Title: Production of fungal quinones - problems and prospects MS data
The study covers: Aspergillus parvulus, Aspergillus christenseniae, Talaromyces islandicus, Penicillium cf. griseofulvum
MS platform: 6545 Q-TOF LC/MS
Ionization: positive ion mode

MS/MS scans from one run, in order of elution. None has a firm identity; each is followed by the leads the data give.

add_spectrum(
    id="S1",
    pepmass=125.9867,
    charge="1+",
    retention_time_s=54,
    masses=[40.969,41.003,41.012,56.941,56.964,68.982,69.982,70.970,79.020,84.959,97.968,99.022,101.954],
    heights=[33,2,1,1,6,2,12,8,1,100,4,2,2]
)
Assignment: Likely calcium adduct ion: CaC3H4NO2+. Confidence 0.75.

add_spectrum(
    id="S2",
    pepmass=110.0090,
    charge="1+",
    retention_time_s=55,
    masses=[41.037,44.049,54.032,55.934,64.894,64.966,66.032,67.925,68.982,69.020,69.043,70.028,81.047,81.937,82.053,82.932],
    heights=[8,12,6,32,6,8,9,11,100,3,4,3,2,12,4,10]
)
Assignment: Likely inorganic or metal-containing ion. Confidence 0.80.

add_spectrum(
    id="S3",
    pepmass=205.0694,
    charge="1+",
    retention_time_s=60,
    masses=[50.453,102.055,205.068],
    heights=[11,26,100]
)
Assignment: Best ion formula, uncertain: C6H14NaO6+. This scan alone may not settle the call.

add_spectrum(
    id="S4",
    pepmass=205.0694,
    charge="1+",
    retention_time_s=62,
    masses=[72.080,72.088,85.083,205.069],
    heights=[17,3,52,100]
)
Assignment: Best ion formula, uncertain: C6H14NaO6+. This scan alone may not settle the call.

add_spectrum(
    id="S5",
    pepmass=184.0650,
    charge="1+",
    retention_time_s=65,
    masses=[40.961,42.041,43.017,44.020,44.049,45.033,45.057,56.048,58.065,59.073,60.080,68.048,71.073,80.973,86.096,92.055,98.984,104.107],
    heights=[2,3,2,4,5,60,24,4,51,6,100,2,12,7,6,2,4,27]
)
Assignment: [M]+ of C5H14NO4S, probably choline sulfate, C[N+](C)(C)CCOS(=O)(=O)[O-]. Likely class: Organic sulfuric acids and derivatives. Confidence 0.83.
Chance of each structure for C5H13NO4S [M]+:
- choline sulfate, C[N+](C)(C)CCOS(=O)(=O)[O-] (0.83)
- none of these (0.17)

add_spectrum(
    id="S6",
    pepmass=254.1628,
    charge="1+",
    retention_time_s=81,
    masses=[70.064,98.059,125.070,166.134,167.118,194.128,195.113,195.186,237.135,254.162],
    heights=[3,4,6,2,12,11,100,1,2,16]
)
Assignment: Tentatively Verpacamide A, NC(N)=NCCCC1NC(=O)C2CCCN2C1=O or a related isomer (C11H19N5O2, [M+H]+). Confidence 0.60.
Chance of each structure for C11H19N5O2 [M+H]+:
- Verpacamide A, NC(N)=NCCCC1NC(=O)C2CCCN2C1=O (0.60)
- none of these (0.40)

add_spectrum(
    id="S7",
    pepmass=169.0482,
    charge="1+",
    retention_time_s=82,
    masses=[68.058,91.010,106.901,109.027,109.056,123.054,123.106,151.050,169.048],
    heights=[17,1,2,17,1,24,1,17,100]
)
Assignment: Best ion formula, uncertain: C6H10NaO4+. This scan alone may not settle the call.

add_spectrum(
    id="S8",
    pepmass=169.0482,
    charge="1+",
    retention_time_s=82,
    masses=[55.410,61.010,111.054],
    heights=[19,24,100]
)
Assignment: Best ion formula, uncertain: C6H10NaO4+. This scan alone may not settle the call. Some main peaks are unassigned, so the spectrum may be mixed.

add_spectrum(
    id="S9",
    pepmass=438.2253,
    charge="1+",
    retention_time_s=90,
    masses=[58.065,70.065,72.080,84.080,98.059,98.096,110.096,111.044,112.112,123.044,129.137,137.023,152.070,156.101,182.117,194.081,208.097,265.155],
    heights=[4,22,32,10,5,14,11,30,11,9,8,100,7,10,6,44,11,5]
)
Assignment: Tentative formulas, best first: C21H32N3O7+, score 0.16. Fragments with one fitting formula: 98.096 C6H12N+, 72.080 C4H10N+, 70.065 C4H8N+. Often a marker: 70.065 (proline immonium); isomers are possible.

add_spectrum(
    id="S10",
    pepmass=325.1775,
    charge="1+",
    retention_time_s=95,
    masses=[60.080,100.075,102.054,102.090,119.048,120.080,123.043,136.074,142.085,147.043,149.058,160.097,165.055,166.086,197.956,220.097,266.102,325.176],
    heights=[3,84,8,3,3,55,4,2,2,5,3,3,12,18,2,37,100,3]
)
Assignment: Likely formula C16H25N2O5 ([M]+, ion C16H25N2O5+). Likely class: Carboxylic acids and derivatives. This scan alone may not settle the call. Confidence 0.86.
Chance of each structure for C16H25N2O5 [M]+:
- C[N+](C)(C)CC(O)CC(=O)NC(Cc1ccc(O)cc1)C(=O)O (in silico) (0.18)
- none of these (0.82)

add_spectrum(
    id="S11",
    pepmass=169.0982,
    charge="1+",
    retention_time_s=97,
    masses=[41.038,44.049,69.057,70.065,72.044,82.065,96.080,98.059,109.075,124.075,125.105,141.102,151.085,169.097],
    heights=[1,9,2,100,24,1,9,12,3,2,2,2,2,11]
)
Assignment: [M+H]+ of C8H12N2O2; best candidate, uncertain: Cyclo(-Ala-Pro), CC1N=C(O)C2CCCN2C1=O. Confidence 0.67.
Chance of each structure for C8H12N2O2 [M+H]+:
- Cyclo(-Ala-Pro), CC1N=C(O)C2CCCN2C1=O (0.67)
- none of these (0.33)

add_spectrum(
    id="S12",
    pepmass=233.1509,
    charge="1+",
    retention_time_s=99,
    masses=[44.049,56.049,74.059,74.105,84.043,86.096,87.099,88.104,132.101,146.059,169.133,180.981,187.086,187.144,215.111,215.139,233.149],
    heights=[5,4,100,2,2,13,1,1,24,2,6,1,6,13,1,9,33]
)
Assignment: Likely formula C10H20N2O4 ([M+H]+, ion C10H21N2O4+). Likely class: Carboxylic acids and derivatives. Confidence 0.98.
Chance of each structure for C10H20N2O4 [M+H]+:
- Threonylleucine, CC(C)CC(NC(=O)C(N)C(C)O)C(=O)O (0.30)
- Thr-Ile, CCC(C)C(NC(=O)C(N)C(C)O)C(=O)O (0.10)
- none of these (0.60)

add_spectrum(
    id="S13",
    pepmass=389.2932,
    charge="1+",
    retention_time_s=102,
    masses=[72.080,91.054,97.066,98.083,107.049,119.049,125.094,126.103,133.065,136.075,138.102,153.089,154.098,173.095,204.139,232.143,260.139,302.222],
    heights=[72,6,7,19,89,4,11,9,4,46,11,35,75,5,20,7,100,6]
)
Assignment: Best ion formula, uncertain: C22H37N4O2+. This scan alone may not settle the call. Confidence 0.78.

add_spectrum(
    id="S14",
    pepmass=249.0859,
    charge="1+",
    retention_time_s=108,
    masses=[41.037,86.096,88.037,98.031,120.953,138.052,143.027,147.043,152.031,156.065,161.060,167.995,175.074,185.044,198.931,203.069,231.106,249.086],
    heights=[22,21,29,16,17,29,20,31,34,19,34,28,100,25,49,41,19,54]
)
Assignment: Fragments with one fitting formula: 86.096 C5H12N+, 41.037 C3H5+. Often a marker: 86.096 (leucine or isoleucine immonium); isomers are possible.

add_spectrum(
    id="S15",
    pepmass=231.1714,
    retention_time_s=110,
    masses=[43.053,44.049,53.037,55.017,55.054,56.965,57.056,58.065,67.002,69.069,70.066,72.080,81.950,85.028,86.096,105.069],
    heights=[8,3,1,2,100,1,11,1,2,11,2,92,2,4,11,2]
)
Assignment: Tentatively Valylleucine, CC(C)CC(NC(=O)C(N)C(C)C)C(=O)O or a related isomer (C11H22N2O3, [M+H]+). Likely class: Carboxylic acids and derivatives. Confidence 0.59.
Chance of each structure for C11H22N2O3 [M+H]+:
- Valylleucine, CC(C)CC(NC(=O)C(N)C(C)C)C(=O)O (0.59)
- ValylIsoleucine, CCC(C)C(NC(=O)C(N)C(C)C)C(=O)O (0.04)
- none of these (0.37)

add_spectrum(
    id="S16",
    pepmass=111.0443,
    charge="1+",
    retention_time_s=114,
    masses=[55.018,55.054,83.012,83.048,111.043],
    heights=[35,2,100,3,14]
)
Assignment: Best ion formula, uncertain: C6H7O2+. Confidence 0.50.

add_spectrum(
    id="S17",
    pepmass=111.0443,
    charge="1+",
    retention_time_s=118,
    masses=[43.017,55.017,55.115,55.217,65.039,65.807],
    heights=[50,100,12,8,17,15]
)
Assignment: Likely formula C6H6O2 ([M+H]+, ion C6H7O2+). Confidence 0.87.
Chance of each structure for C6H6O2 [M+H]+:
- 2-Acetylfuran, CC(=O)c1ccco1 (0.04)
- prop-2-ynyl prop-2-enoate, C#CCOC(=O)C=C (0.04)
- 5-methoxypent-1-en-4-yn-3-one, C=CC(=O)C#COC (0.04)
- 4-oxohexa-2,5-dienal, C=CC(=O)C=CC=O (0.04)
- 7-oxabicyclo[4.1.0]hept-1(6)-en-2-one, O=C1CCCC2=C1O2 (0.03)
- none of these (0.81)

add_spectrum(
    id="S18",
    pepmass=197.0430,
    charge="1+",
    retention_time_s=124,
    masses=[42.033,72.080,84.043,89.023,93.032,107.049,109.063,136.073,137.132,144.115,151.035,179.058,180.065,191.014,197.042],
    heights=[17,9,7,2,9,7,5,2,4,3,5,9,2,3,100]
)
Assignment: Best ion formula, uncertain: C7H10NaO5+. This ion alone may not settle the call.

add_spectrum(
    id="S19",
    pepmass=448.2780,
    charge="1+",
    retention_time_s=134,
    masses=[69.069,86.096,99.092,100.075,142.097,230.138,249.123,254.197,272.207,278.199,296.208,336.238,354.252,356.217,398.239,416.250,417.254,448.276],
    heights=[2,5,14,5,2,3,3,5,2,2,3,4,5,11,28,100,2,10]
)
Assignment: Best ion formula, uncertain: C19H38N5O7+. Confidence 0.61.

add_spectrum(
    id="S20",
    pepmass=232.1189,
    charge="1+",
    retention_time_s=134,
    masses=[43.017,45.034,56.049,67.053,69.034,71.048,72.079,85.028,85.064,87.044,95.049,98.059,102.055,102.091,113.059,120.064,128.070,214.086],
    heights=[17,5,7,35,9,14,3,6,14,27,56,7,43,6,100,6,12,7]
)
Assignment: Likely formula C10H17NO5 ([M+H]+, ion C10H18NO5+). Confidence 0.88.
Chance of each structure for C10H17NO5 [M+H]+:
- CC(=CC(=O)N(O)CCCC(=O)O)CCO (in silico) (0.18)
- none of these (0.82)

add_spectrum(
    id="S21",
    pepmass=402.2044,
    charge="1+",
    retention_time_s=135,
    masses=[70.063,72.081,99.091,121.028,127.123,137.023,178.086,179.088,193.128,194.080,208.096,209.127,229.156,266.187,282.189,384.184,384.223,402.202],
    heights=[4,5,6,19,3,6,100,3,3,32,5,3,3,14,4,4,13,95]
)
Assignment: Best ion formula, uncertain: C21H28N3O5+. Likely class: Benzene and substituted derivatives. Confidence 0.70.

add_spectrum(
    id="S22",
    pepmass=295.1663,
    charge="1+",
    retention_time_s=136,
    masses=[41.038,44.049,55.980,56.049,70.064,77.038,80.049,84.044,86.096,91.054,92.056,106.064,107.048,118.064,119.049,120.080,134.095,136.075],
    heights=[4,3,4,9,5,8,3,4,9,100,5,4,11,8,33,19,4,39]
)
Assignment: Likely H-Tyr-Leu-OH, CC(C)CC(NC(=O)C(N)Cc1ccc(O)cc1)C(=O)O or a close isomer (C15H22N2O4, [M+H]+). Likely class: Carboxylic acids and derivatives. Confidence 0.82.
Chance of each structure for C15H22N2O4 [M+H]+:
- H-Tyr-Leu-OH, CC(C)CC(NC(=O)C(N)Cc1ccc(O)cc1)C(=O)O (0.36)
- none of these (0.64)

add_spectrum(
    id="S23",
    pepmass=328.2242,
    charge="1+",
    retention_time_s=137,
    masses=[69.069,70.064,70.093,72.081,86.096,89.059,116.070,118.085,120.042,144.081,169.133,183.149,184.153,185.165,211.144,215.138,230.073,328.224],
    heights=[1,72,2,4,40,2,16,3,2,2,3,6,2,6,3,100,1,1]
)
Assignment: Tentatively CCC(C)C(NC(=O)C1CCCN1C(=O)C(N)C(C)C)C(=O)O or a related isomer (C16H29N3O4, [M+H]+). Confidence 0.52.
Chance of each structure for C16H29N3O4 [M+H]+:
- Ile-Pro-Val, CCC(C)C(N)C(=O)N1CCCC1C(=O)NC(C(=O)O)C(C)C (0.28)
- Leu-Pro-Val, CC(C)CC(N)C(=O)N1CCCC1C(=O)NC(C(=O)O)C(C)C (0.10)
- CCC(C)C(NC(=O)C1CCCN1C(=O)C(N)C(C)C)C(=O)O (0.03)
- none of these (0.59)

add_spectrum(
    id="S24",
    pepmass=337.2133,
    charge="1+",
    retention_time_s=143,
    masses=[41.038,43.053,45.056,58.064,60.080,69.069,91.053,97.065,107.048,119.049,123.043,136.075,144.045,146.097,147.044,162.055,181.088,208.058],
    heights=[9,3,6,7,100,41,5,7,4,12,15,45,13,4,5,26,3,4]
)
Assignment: Best ion formula, uncertain: C18H29N2O4+. Confidence 0.66.

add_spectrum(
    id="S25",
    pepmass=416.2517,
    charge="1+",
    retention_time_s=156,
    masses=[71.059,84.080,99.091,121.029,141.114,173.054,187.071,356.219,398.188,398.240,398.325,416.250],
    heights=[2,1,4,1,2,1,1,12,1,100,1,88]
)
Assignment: Neutral losses: H2O to 398.240.
